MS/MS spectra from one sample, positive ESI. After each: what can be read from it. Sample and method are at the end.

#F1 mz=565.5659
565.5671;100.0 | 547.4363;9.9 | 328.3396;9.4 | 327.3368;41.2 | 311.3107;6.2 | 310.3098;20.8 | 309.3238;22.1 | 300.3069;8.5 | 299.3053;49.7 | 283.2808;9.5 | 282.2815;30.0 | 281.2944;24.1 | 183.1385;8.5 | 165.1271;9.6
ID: [M+H]+ of C36H72N2O2; a weak lead is N-[2-(hexadecanoylamino)ethyl]octadecanamide, CCCCCCCCCCCCCCCCCC(=O)NCCNC(=O)CCCCCCCCCCCCCCC or something close to it. Confidence 0.69. RT 1196 s.
Peaks:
m/z 565.5671 C36H73N2O2+ precursor
m/z 327.3368 C20H43N2O+
m/z 310.3098 C20H40NO+
m/z 309.3238 C20H41N2+
m/z 299.3053 C18H39N2O+
m/z 282.2815 C18H36NO+
m/z 281.2944 C18H37N2+
m/z 183.1385 C11H19O2+
m/z 165.1271 C11H17O+
Possible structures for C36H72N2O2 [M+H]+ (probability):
N-[2-(hexadecanoylamino)ethyl]octadecanamide, CCCCCCCCCCCCCCCCCC(=O)NCCNC(=O)CCCCCCCCCCCCCCC: 69%
none of these: 31%

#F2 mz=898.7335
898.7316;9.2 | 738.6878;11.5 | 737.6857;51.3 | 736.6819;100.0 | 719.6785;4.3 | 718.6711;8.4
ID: A weak lead: HexCer 46:2;O4, C52H99NO10, [M+H]+. Confidence 0.50. RT 1198 s.
Peaks:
m/z 898.7316 C52H100NO10+ precursor
m/z 736.6819 C46H90NO5+ (C6H10O5 lost)
m/z 718.6711 C46H88NO4+ (C6H12O6 lost)

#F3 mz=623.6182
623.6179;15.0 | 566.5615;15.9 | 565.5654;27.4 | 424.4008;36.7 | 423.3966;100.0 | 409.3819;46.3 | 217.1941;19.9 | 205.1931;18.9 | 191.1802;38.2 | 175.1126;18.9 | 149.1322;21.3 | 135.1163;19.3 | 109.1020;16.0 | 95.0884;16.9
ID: By mass alone: 109.1020 C8H13+. Formula candidates: C44H79O+ 0.15. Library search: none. RT 1200 s.

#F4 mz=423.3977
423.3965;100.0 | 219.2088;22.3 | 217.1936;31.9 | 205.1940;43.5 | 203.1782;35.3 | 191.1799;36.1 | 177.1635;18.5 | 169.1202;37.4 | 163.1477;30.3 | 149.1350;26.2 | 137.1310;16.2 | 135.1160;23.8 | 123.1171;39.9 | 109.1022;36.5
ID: Tentative composition C31H51+. Confidence 0.80. RT 1202 s.
Peaks:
m/z 423.3965 C31H51+ precursor
m/z 219.2088 C16H27+
m/z 217.1936 C16H25+
m/z 205.1940 C15H25+
m/z 203.1782 C15H23+
m/z 191.1799 C14H23+
m/z 177.1635 C13H21+
m/z 163.1477 C12H19+
m/z 137.1310 C10H17+
m/z 135.1160 C10H15+
m/z 123.1171 C9H15+
m/z 109.1022 C8H13+

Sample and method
MS platform: Maxis II q-TOF
Preparation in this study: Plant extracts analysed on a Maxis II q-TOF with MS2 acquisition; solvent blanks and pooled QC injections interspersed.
Run type: pooled QC
Data set: Various plant parts
Accession: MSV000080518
